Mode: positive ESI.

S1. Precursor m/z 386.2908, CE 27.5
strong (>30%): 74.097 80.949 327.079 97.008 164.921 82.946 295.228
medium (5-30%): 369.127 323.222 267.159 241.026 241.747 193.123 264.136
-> Losses from the precursor: C3H9NO2 to 295.228. By mass alone: 74.097 C4H12N+. Retention 115 s.

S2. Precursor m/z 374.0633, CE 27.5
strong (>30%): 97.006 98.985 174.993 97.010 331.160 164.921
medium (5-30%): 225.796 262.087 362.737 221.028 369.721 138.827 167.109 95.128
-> Likely inorganic or metal-containing ion. A better scan would help confirm this. Estimated probability 0.78. Retention 115 s.

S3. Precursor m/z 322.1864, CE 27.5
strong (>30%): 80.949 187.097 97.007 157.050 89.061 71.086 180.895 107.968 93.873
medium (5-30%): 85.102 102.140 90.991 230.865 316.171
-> Tentative composition C14H28NO7+. This spectrum alone may not be enough to confirm it. Much of the strong signal is not assigned to this ion. The spectrum may be mixed. Retention 115 s.

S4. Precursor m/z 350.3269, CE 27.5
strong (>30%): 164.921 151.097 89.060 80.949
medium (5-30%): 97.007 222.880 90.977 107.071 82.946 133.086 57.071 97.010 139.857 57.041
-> Ion formula C19H44NO4+; adduct and structure open. A better scan would help confirm this. Much of the strong signal is not assigned to this ion. Retention 115 s.

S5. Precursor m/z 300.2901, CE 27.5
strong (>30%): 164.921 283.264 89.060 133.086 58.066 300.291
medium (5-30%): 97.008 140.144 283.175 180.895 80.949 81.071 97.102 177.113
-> Tentative composition C18H38NO2+. Much of the strong signal is not assigned to this ion. The spectrum may be mixed. Retention 116 s.

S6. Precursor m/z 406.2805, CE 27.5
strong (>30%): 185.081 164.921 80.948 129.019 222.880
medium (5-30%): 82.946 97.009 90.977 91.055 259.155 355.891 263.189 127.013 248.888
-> Tentative composition C20H40NO7+. Much of the strong signal is not assigned to this ion. Retention 116 s.

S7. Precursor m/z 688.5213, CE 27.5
strong (>30%): 89.060 [C4H9O2+] 133.086 [C6H13O3+]
medium (5-30%): 177.112 [C8H17O4+] 87.045 [C4H7O2+] 149.118 [C7H17O3+] 97.008 107.071 [C4H11O3+] 131.071 [C6H11O3+] 87.081 [C5H11O+] 69.071 [C5H9+]
-> Ion C34H74NO12+, likely [M+NH4]+ of C34H70O12; structure open. Estimated probability 0.85. Retention 117 s.
Structure candidates for C34H70O12 [M+NH4]+, most likely first: 36% CCCCCCCCCCCCOCCOCCOCCOCCOCCOCCOCCOCCOCCOCCOCCO | 4% CCCCCCCCCCC(C)OCCOCCOCCOCCOCCOCCOCCOCCOCCOCCOCCO (in silico) | 60% something else

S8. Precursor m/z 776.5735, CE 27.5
strong (>30%): 89.060 [C4H9O2+] 133.086 [C6H13O3+]
medium (5-30%): 177.113 [C8H17O4+] 87.045 [C4H7O2+] 149.117 [C7H17O3+] 107.071 [C4H11O3+] 131.071 [C6H11O3+]
weak (<5%): 97.006 87.081 [C5H11O+]
-> Tentative composition C38H82NO14+. Estimated probability 0.50. Retention 117 s.
Structure candidates for C38H78O14 [M+NH4]+, most likely first: 42% CCCCCCCCCCCCOCCOCCOCCOCCOCCOCCOCCOCCOCCOCCOCCOCCOCCO | 58% something else

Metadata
Organism: Homo sapiens
MS platform: Thermo Q Exactive Orbitrap
Study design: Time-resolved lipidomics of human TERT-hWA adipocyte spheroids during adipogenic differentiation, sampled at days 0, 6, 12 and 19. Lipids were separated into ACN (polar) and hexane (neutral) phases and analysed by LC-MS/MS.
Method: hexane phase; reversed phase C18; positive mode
Material: Adipocyte spheroids
Time: day 12
Strain: TERT-hWA
Extract: hexane phase
Treatment: adipogenic differentiation cocktail
Study: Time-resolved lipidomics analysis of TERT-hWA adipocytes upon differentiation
